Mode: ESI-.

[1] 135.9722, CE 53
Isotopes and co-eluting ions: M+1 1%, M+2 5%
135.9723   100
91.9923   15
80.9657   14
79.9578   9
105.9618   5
Likely inorganic or metal-containing ion. This scan alone may not settle the call. Retention time: 1.8 min.

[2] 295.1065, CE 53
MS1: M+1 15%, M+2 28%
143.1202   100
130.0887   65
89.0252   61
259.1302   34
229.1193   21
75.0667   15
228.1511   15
Losses from the precursor: HCl to 259.1302. Assigned ions: 259.1302 C11H19N2O5-, 229.1193 C10H17N2O4-, 89.0252 C3H5O3-. Ion C11H20ClN2O5-, likely [M+Cl]- of C11H20N2O5; structure open. Retention time: 1.8 min.

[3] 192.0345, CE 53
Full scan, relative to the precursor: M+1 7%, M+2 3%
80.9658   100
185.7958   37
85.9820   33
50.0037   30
Likely inorganic or metal-containing ion. Retention time: 1.8 min.

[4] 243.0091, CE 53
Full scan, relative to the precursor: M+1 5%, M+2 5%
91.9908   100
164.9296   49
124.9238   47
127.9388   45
Likely inorganic or metal-containing ion. Retention time: 1.8 min.

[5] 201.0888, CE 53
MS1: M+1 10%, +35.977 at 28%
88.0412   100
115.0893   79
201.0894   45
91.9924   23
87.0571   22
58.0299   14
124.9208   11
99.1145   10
Losses from the precursor: C3H2O3 to 115.0893. Likely 2-[[(2S)-2-acetamidopropanoyl]amino]propanoic acid, CC(=O)NC(C)C(=O)NC(C)C(=O)O or a close isomer (C8H14N2O4, [M-H]-). Likely class: Carboxylic acids and derivatives. Retention time: 1.8 min.
Ranked candidates for C8H14N2O4 [M-H]-: 2-[[(2S)-2-acetamidopropanoyl]amino]propanoic acid, CC(=O)NC(C)C(=O)NC(C)C(=O)O 0.72; other 0.28

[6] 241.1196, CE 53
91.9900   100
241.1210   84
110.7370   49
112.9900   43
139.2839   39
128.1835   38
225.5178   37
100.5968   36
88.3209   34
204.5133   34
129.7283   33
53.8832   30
Ion formula C11H17N2O4-; adduct and structure open. This scan alone may not settle the call. Much of the strong signal is not assigned to this ion. The spectrum may be mixed. Retention time: 1.8 min.

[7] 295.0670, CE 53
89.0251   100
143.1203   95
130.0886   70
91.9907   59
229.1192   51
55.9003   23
Ion formula probably C10H15O10-. Much of the strong signal is not assigned to this ion. The spectrum may be mixed. Retention time: 1.8 min.

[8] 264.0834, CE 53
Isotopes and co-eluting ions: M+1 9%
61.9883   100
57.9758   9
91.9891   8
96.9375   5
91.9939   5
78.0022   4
Ion formula probably C8H14N3O7-. This scan alone may not settle the call. Retention time: 1.8 min.

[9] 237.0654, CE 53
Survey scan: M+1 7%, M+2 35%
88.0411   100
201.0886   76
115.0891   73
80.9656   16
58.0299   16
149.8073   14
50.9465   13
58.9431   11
Losses from the precursor: HCl to 201.0886. Fragment formulas: 201.0886 C8H13N2O4-, 88.0411 C3H6NO2-, 58.0299 C2H4NO-. Likely 2-[[(2S)-2-acetamidopropanoyl]amino]propanoic acid, CC(=O)NC(C)C(=O)NC(C)C(=O)O or a close isomer (C8H14N2O4, [M+Cl]-). Retention time: 1.9 min.
Ranked candidates for C8H14N2O4 [M+Cl]-: 2-[[(2S)-2-acetamidopropanoyl]amino]propanoic acid, CC(=O)NC(C)C(=O)NC(C)C(=O)O 0.71; other 0.29

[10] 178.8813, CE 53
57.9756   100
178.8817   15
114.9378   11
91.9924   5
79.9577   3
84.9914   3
Likely inorganic or metal-containing ion. Retention time: 1.9 min.

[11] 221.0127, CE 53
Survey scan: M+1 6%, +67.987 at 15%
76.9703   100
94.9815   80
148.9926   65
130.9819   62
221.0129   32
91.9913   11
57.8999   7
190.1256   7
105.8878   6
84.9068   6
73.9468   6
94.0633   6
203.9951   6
Likely inorganic or metal-containing ion. Retention time: 2.0 min.

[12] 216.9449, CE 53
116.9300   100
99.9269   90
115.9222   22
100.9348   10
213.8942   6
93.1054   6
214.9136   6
Likely inorganic or metal-containing ion. Retention time: 2.0 min.

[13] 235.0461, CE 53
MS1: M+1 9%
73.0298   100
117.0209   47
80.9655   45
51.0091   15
Assigned ions: 73.0298 C3H5O2-, 51.0091 H3O3-. Ion formula probably C8H11O8-. Retention time: 2.0 min.

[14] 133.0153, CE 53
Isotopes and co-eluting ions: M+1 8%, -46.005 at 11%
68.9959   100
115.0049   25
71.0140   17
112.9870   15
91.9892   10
Losses from the precursor: H2O to 115.0049. Formula: undetermined. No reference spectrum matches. Retention time: 2.0 min.

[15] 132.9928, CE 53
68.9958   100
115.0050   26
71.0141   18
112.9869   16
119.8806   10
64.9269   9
Formula: undetermined. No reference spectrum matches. The spectrum may be mixed. Retention time: 2.0 min.

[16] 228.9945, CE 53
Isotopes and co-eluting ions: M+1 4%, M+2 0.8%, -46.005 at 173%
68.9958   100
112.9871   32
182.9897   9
Fragment formulas: 182.9897 C3HF6O2-, 68.9958 CF3-. Ion formula probably C4H3F6O4-. Retention time: 2.0 min.

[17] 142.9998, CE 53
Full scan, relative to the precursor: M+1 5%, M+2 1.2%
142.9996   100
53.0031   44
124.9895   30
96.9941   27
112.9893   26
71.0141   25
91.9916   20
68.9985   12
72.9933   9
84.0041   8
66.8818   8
Losses from the precursor: H2O to 124.9895, CH2O to 112.9893, CH2O2 to 96.9941, C2H2O3 to 68.9985. Formula: undetermined. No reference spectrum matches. Retention time: 2.0 min.

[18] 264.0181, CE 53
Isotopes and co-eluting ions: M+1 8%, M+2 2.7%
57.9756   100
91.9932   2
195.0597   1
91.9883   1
Likely inorganic or metal-containing ion. Retention time: 2.0 min.

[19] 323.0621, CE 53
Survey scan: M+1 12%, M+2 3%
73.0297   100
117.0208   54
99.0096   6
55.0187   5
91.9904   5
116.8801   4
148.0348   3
Ion formula probably C11H15O11-. This ion alone may not settle the call. Retention time: 2.0 min.

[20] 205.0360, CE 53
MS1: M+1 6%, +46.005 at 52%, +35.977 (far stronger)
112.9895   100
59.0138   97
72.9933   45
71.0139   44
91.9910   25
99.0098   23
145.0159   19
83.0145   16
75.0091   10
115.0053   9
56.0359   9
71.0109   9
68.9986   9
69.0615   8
Losses from the precursor: C2H4O2 to 145.0159, C5H8O4 to 72.9933. Assigned ions: 99.0098 C4H3O3-, 72.9933 C2HO3-, 71.0139 C3H3O2-, 59.0138 C2H3O2-. Ion formula probably C7H9O7-. Retention time: 2.0 min.

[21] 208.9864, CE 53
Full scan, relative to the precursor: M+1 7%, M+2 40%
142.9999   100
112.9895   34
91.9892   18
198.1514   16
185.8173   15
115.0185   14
Ion formula probably C6H6ClO6-. This ion alone may not settle the call. Retention time: 2.0 min.

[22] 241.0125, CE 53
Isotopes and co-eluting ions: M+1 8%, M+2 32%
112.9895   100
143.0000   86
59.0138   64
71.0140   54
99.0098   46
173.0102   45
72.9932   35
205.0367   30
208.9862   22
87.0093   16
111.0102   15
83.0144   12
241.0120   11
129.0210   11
Losses from the precursor: CH4O to 208.9862, HCl to 205.0367. Formula: undetermined. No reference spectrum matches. Retention time: 2.1 min.

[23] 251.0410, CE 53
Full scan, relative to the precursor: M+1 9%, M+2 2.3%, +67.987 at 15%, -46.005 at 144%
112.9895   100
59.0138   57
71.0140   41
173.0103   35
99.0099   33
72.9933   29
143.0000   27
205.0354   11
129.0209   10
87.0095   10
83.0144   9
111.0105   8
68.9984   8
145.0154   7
Losses from the precursor: CH2O2 to 205.0354. Main product ions: 173.0103 C6H5O6-, 99.0099 C4H3O3-, 71.0140 C3H3O2-, 59.0138 C2H3O2-. Ion formula probably C8H11O9-. Retention time: 2.1 min.

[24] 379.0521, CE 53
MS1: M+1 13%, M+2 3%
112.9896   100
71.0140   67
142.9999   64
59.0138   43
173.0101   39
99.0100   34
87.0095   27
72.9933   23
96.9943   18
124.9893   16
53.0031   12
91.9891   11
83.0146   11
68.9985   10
Formula: undetermined. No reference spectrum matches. Retention time: 2.1 min.

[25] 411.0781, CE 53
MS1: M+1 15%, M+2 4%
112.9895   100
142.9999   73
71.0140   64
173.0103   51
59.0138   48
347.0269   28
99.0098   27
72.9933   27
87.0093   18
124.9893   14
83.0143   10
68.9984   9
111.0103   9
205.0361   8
Peaks explained: 347.0269 C12H11O12-, 173.0103 C6H5O6-, 99.0098 C4H3O3-, 72.9933 C2HO3-, 71.0140 C3H3O2-, 59.0138 C2H3O2-. Ion formula probably C14H19O14-. Retention time: 2.1 min.

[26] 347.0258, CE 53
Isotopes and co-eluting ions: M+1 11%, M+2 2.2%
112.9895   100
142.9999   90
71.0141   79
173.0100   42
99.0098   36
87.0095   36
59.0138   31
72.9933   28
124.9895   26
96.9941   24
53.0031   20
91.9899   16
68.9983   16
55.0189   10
Main product ions: 173.0100 C6H5O6-, 99.0098 C4H3O3-, 87.0095 C3H3O3-, 71.0141 C3H3O2-. Ion formula probably C12H11O12-. Retention time: 2.1 min.

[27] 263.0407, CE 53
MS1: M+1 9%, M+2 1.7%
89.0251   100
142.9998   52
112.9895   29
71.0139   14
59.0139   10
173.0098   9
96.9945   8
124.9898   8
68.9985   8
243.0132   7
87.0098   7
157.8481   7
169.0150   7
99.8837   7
Formula: undetermined. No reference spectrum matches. Retention time: 2.1 min.

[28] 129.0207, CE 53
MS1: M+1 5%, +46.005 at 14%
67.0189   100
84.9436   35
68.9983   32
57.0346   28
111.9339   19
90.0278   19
Fragment formulas: 68.9983 C3HO2-, 67.0189 C4H3O-. Ion formula probably C5H5O4-. Retention time: 2.1 min.

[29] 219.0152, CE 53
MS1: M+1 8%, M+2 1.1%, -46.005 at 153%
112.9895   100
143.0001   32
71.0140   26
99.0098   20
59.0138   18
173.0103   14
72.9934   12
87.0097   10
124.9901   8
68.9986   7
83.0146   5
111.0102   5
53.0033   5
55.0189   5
Losses from the precursor: CH2O2 to 173.0103. Peaks explained: 173.0103 C6H5O6-, 99.0098 C4H3O3-, 71.0140 C3H3O2-, 59.0138 C2H3O2-. Ion formula C7H7O8-; adduct and structure open. Retention time: 2.1 min.

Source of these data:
Acquired on: Thermo Q Exactive Orbitrap
Sample: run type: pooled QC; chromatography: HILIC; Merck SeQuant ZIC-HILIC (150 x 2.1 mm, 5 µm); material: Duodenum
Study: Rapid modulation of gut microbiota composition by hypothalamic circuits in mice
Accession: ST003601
